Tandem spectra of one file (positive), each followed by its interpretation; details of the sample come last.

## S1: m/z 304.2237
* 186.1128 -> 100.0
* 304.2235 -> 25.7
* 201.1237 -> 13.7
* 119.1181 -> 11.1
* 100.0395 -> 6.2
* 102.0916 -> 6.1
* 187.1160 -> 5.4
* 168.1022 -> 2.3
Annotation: Tentative formulas, best first: C14H30N3O4+ (score 0.42, explains 75%). By mass alone: 119.1181 C5H15N2O+, 102.0916 C5H12NO+, 100.0395 C4H6NO2+. RT 38 s.

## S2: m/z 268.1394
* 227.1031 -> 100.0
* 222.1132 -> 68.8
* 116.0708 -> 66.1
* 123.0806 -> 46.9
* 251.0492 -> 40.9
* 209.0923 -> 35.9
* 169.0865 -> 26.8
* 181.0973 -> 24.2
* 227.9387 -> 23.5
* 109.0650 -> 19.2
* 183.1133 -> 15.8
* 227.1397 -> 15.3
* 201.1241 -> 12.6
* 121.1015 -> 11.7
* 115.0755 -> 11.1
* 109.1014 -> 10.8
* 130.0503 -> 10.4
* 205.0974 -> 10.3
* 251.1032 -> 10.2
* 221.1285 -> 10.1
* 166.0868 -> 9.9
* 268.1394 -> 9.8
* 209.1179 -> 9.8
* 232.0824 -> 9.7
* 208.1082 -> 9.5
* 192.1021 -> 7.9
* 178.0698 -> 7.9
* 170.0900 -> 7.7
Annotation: By mass alone: 116.0708 C5H10NO2+, 115.0755 C6H11O2+. RT 40 s.

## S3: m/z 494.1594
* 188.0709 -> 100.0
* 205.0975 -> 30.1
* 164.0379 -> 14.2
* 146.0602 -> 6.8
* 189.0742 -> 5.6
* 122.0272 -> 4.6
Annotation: Tentative formulas, best first: C22H28N3O8S+ (score 0.20, explains 100%). RT 65 s.

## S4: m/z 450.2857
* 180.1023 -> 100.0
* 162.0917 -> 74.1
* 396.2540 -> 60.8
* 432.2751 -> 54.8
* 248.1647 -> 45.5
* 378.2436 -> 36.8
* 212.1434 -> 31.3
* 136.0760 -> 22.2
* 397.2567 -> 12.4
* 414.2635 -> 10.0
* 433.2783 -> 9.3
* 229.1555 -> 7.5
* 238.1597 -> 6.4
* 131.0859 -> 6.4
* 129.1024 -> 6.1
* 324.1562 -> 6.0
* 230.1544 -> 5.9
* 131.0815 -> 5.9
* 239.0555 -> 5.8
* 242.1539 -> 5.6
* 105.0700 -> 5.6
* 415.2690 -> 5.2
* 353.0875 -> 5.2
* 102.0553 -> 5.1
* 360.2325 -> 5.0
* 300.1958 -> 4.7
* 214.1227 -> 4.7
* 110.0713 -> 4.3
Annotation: Likely formula C25H39NO6 ([M+H]+, ion C25H40NO6+). Estimated probability 0.76. RT 105 s.
Peaks: 432.2751 C25H38NO5+ loss of H2O | 414.2635 C25H36NO4+ loss of 2 H2O | 396.2540 C25H34NO3+ loss of 3 H2O | 378.2436 C25H32NO2+ loss of H8O4 | 360.2325 C25H30NO+ loss of H10O5 | 300.1958 C19H26NO2+ | 248.1647 C15H22NO2+ | 242.1539 C16H20NO+ | 239.0555 C11H11O6+ | 238.1597 C17H20N+ | 230.1544 C15H20NO+ | 214.1227 C14H16NO+ | 212.1434 C15H18N+ | 180.1023 C10H14NO2+ | 162.0917 C10H12NO+ | 136.0760 C8H10NO+ | 131.0859 C10H11+ | 105.0700 C8H9+ | 102.0553 C4H8NO2+

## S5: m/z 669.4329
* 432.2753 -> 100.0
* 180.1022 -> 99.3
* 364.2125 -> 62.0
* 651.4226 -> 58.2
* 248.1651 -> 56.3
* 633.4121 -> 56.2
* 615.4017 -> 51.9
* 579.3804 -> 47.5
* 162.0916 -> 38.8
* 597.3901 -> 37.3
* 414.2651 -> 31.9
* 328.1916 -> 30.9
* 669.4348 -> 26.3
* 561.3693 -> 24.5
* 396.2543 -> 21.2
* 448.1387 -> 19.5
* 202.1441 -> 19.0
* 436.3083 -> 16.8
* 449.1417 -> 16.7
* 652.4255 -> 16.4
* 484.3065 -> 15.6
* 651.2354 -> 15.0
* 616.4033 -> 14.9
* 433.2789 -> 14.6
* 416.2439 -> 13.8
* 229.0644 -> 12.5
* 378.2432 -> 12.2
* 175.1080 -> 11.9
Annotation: Losses from the precursor: H2O to 651.4226, 2 H2O to 633.4121, 3 H2O to 615.4017. RT 106 s.

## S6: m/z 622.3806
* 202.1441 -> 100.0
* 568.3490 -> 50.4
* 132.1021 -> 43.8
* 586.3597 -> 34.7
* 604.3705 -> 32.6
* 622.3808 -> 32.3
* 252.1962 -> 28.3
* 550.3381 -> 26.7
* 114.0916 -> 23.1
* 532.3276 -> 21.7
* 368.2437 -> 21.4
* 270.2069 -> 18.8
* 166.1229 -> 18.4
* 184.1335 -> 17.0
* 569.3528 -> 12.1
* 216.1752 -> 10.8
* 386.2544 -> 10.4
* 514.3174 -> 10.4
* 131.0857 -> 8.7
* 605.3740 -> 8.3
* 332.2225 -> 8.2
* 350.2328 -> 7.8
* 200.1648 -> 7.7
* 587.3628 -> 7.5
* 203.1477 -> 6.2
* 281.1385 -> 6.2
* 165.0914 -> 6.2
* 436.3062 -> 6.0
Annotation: Tentative formulas, best first: C30H56NO12+ (score 0.77, explains 97%). The first would be C30H55NO12 as [M+H]+. If C30H56NO12+: peaks explained: 604.3705 C30H54NO11+, 586.3597 C30H52NO10+, 568.3490 C30H50NO9+, 550.3381 C30H48NO8+, 532.3276 C30H46NO7+, 386.2544 C20H36NO6+, 368.2437 C20H34NO5+, 332.2225 C20H30NO3+, 281.1385 C15H21O5+, 270.2069 C15H28NO3+, 252.1962 C15H26NO2+, 216.1752 C15H22N+, 202.1441 C10H20NO3+, 200.1648 C11H22NO2+, 184.1335 C10H18NO2+, 166.1229 C10H16NO+, 165.0914 C10H13O2+, 132.1021 C6H14NO2+, 131.0857 C10H11+, 114.0916 C6H12NO+. Losses from the precursor: H2O to 604.3705, 2 H2O to 586.3597, 3 H2O to 568.3490. RT 107 s.

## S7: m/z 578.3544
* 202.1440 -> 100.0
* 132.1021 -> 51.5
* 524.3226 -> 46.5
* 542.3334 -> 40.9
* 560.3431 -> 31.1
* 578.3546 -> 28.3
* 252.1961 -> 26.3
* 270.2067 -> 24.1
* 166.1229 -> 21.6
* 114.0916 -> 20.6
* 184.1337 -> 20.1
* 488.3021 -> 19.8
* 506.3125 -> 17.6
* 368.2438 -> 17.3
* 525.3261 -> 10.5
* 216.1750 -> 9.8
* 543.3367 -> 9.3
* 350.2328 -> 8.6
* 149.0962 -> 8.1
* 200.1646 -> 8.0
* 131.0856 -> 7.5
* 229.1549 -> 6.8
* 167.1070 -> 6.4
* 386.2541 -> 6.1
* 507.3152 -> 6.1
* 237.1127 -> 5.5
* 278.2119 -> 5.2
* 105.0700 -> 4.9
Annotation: Tentative composition C29H48N5O7+. Estimated probability 0.58. RT 108 s.
Peaks: 578.3546 precursor | 560.3431 C29H46N5O6+ loss of H2O | 542.3334 C29H44N5O5+ loss of 2 H2O | 524.3226 C29H42N5O4+ loss of 3 H2O | 350.2328 C20H32NO4+ | 278.2119 C17H28NO2+ | 270.2067 C15H28NO3+ | 252.1961 C15H26NO2+ | 229.1549 C11H21N2O3+ | 216.1750 C15H22N+ | 202.1440 C10H20NO3+ | 200.1646 C11H22NO2+ | 184.1337 C10H18NO2+ | 167.1070 C10H15O2+ | 166.1229 C10H16NO+ | 149.0962 C10H13O+ | 132.1021 C6H14NO2+ | 131.0856 C10H11+ | 114.0916 C6H12NO+ | 105.0700 C8H9+
Candidates for C29H47N5O7 [M+H]+, with the chance of each: COC(=O)C(NC(=O)C(NC(=O)CCC(O)C(Cc1ccccc1)NC(=O)C(C)NC(=O)C(C)N)C(C)C)C(C)C 0.48 | something else 0.52

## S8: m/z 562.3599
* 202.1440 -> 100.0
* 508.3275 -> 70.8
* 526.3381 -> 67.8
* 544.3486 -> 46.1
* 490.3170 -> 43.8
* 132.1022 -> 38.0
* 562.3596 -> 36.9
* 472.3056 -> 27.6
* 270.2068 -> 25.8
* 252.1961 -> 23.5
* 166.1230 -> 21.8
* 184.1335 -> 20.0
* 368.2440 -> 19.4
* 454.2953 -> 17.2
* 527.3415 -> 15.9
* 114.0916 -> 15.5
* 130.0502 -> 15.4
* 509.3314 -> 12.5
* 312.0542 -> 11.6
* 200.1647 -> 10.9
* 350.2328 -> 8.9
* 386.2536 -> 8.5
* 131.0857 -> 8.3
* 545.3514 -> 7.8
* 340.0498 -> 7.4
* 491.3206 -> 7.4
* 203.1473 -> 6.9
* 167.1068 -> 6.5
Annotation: Tentative composition C28H52NO10+. Estimated probability 0.59. RT 111 s.
Peaks: 562.3596 precursor | 544.3486 C28H50NO9+ loss of H2O | 526.3381 C28H48NO8+ loss of 2 H2O | 508.3275 C28H46NO7+ loss of 3 H2O | 490.3170 C28H44NO6+ loss of H8O4 | 472.3056 C28H42NO5+ loss of H10O5 | 386.2536 C20H36NO6+ | 368.2440 C20H34NO5+ | 270.2068 C15H28NO3+ | 252.1961 C15H26NO2+ | 202.1440 C10H20NO3+ | 200.1647 C11H22NO2+ | 184.1335 C10H18NO2+ | 167.1068 C10H15O2+ | 166.1230 C10H16NO+ | 132.1022 C6H14NO2+ | 131.0857 C10H11+ | 130.0502 C5H8NO3+ | 114.0916 C6H12NO+

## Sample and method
Sample origin: Streptomyces sp.
Instrument: Q Exactive
Study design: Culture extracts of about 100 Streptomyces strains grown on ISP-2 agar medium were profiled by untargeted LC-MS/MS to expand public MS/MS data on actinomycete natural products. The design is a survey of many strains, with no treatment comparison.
This injection: material: culture extract; extract: methanol; method: C18 reversed phase, positive mode DDA, Q Exactive; medium: ISP-2 agar; time: 14 days
Study: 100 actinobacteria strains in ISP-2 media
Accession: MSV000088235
